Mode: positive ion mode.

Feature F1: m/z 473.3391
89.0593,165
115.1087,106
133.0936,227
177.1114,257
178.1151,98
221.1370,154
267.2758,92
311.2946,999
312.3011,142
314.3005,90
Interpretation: Tentatively Phylloquinone, CC(=CCC1=C(C)C(=O)c2ccccc2C1=O)CCCC(C)CCCC(C)CCCC(C)C or a related isomer (C31H46O2, [M+Na]+). Retention 475 s.
Peaks: 311.2946 C20H39O2+
Ranked candidates for C31H46O2 [M+Na]+: Phylloquinone, CC(=CCC1=C(C)C(=O)c2ccccc2C1=O)CCCC(C)CCCC(C)CCCC(C)C (0.57); not listed (0.43)

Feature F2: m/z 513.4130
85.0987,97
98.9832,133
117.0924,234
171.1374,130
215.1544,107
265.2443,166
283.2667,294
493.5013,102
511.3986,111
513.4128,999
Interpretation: Ion formula probably C28H58NaO6+. Another ion of the same compound would help confirm this. Retention 511 s.

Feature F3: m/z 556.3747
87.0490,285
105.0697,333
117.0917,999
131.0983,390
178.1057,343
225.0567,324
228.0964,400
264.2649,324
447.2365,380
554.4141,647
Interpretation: Small ions: 117.0917 C6H13O2+, 105.0697 C8H9+. Retention 512 s.

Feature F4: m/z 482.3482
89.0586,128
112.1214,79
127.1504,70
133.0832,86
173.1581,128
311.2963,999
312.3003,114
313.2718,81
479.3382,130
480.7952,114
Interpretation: Small ions: 89.0586 C4H9O2+. Retention 473 s.

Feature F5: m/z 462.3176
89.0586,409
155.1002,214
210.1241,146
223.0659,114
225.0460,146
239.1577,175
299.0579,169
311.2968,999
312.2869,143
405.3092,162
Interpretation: Small ions: 89.0586 C4H9O2+. Often a marker: 89.0586 (polyethylene glycol unit); isomers are possible. Retention 474 s.

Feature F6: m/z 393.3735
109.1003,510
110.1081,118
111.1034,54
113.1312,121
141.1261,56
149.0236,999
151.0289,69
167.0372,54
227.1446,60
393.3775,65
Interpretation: Ion formula probably C26H49O2+. A better scan would help confirm this. Retention 500 s.

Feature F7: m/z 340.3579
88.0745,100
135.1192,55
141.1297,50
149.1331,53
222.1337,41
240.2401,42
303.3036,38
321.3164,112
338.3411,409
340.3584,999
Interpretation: Ion formula probably C22H46NO+. Retention 513 s.

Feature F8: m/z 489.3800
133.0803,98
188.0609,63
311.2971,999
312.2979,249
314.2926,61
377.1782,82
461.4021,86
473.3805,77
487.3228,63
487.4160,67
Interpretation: Ion formula probably C27H53O7+. Retention 507 s.

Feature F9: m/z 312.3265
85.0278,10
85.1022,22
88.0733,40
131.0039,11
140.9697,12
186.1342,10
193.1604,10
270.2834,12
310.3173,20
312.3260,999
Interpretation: Composition C20H42NO+; not identified further. A better scan would help confirm this. Retention 482 s.

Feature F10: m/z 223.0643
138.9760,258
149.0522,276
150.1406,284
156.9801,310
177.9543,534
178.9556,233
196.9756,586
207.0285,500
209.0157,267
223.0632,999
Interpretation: Likely siloxane background ion. A better scan would help confirm this. Retention 488 s.

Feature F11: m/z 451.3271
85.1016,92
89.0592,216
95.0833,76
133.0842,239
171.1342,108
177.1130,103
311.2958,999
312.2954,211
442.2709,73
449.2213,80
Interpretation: Small ions: 89.0592 C4H9O2+, 85.1016 C6H13+. Often a marker: 89.0592 (polyethylene glycol unit); isomers are possible. Retention 475 s.

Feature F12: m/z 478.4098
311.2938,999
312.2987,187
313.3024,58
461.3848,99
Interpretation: Composition C26H56NO6+; not identified further. Much of the strong signal is not assigned to this ion. Retention 489 s.

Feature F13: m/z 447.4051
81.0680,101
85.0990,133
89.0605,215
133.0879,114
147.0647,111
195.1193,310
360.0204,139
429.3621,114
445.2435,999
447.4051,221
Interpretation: Composition C26H55O5+; not identified further. A better scan would help confirm this. Much of the strong signal is not assigned to this ion. Retention 510 s.

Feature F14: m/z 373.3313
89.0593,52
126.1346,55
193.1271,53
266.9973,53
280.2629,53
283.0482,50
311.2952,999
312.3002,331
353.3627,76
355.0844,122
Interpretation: Ion C22H45O4+, likely [M+H]+ of C22H44O4; structure open. Retention 492 s.
Peaks: 311.2952 C20H39O2+ (loss of C2H6O2)
Ranked candidates for C22H44O4 [M+H]+: 2-(2-hydroxyethoxy)ethyl octadecanoate, CCCCCCCCCCCCCCCCCC(=O)OCCOCCO (0.37); 2-(2-hydroxyethoxy)ethyl 16-methylheptadecanoate, CC(C)CCCCCCCCCCCCCCC(=O)OCCOCCO (0.21); 2-(2-hydroxyethoxy)ethyl 2-octyldecanoate, CCCCCCCCC(CCCCCCCC)C(=O)OCCOCCO (0.04); not listed (0.38)

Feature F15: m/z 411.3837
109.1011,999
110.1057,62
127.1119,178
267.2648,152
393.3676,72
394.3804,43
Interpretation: Ion formula probably C26H51O3+. A better scan would help confirm this. Retention 500 s.
Peaks: 109.1011 C8H13+; 127.1119 C8H15O+

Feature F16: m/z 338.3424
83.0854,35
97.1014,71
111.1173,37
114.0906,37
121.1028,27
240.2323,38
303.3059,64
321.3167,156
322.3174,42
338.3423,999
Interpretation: Composition C22H44NO+; not identified further. Class: Fatty Acyls. Retention 500 s.
Peaks: 83.0854 C6H11+; 97.1014 C7H13+; 111.1173 C8H15+; 114.0906 C6H12NO+; 240.2323 C15H30NO+ (loss of C7H14); 303.3059 C22H39+ (loss of H2O + NH3); 338.3423 precursor

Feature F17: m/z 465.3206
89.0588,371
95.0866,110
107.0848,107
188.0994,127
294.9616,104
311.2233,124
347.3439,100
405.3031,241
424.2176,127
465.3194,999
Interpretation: Ion formula probably C27H45O6+. Retention 461 s.

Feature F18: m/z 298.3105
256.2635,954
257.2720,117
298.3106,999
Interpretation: Ion C19H40NO+, likely [M+H]+ of C19H39NO; structure open. Retention 474 s.
Peaks: 256.2635 C16H34NO+ (loss of C3H6); 298.3106 precursor

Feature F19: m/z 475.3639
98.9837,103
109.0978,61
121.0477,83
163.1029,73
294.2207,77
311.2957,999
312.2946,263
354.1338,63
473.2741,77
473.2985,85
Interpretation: Ion formula probably C26H51O7+. A better scan would help confirm this. Retention 482 s.
Peaks: 311.2957 C20H39O2+

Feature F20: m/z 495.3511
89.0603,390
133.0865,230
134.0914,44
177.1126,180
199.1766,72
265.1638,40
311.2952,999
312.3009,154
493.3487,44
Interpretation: Small ions: 133.0865 C6H13O3+, 89.0603 C4H9O2+. Often a marker: 133.0865 (polyethylene glycol unit), 89.0603 (polyethylene glycol unit); isomers are possible. Retention 472 s.

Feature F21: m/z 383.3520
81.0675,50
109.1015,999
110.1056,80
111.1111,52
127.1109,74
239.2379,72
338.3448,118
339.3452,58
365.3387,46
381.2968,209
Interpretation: Ion C24H47O3+, likely [M+H]+ of C24H46O3; structure open. Retention 467 s.
Peaks: 109.1015 C8H13+; 127.1109 C8H15O+; 239.2379 C16H31O+; 365.3387 C24H45O2+ (loss of H2O)

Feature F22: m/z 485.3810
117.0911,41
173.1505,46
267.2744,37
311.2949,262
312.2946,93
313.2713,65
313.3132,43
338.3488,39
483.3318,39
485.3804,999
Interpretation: Ion formula probably C28H53O6+. A better scan would help confirm this. Retention 475 s.
Peaks: 117.0911 C6H13O2+; 311.2949 C20H39O2+; 313.2713 C19H37O3+
Ranked candidates for C28H52O6 [M+H]+: C=C(C)C(=O)OCCOCCOCCOC(=O)CCCCCCCCCCCCCCCCC (0.15); not listed (0.85)

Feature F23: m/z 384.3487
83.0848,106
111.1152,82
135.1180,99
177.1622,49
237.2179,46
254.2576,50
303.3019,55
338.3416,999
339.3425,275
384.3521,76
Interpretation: Ion formula probably C23H46NO3+. Retention 461 s.
Peaks: 83.0848 C6H11+; 338.3416 C22H44NO+ (loss of CH2O2)

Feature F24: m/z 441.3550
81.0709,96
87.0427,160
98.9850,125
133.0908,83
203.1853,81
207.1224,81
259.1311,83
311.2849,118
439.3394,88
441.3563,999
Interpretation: Ion formula probably C26H49O5+. A better scan would help confirm this. Retention 477 s.

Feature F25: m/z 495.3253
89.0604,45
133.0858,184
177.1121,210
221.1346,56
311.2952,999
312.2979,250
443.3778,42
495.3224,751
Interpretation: Formula candidates: C27H47N2O4S+ 0.14. Retention 473 s.

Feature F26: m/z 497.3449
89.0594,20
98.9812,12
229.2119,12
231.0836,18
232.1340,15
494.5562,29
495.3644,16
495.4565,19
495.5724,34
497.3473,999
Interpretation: Ion formula probably C28H49O7+. A better scan would help confirm this. Retention 480 s.

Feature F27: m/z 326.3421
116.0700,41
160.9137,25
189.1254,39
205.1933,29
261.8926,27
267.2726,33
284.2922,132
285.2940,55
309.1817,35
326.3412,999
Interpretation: Composition C21H44NO+; not identified further. A better scan would help confirm this. Retention 505 s.

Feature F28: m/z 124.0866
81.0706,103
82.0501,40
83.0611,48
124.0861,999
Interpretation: Composition C6H10N3+; not identified further. Retention 493 s.

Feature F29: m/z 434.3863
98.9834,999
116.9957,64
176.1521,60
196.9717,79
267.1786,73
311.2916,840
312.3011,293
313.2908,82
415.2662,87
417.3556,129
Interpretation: Ion C24H52NO5+, likely [M+NH4]+ of C24H48O5; structure open. Much of the strong signal is not assigned to this ion. Retention 490 s.

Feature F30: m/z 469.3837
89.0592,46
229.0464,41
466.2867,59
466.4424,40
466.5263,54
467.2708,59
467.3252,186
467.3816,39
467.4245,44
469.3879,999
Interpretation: Ion formula probably C26H54NaO5+. Another ion of the same compound would help confirm this. Retention 512 s.

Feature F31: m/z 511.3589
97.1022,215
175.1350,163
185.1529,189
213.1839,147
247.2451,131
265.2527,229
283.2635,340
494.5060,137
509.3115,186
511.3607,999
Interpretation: No annotation. Retention 513 s.

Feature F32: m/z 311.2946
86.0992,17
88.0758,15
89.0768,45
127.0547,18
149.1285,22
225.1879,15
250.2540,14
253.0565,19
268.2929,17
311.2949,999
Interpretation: Ion formula probably C20H39O2+. Retention 481 s.

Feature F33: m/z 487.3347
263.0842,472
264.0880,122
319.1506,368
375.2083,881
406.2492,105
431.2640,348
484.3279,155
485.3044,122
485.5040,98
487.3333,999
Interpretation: Ion formula probably C30H48O3P+. A better scan would help confirm this. Retention 514 s.

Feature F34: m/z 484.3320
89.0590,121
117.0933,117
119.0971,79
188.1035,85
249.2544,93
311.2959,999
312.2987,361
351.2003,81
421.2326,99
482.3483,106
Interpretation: Small ions: 89.0590 C4H9O2+. Retention 474 s.

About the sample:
Source: Homo sapiens
MS platform: maXis impact HD
Material: stool (fecal swab)
Method: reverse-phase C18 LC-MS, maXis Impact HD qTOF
Extract: 90% ethanol-water
Data set: American Gut Phase 1 - Metabolomics
Repository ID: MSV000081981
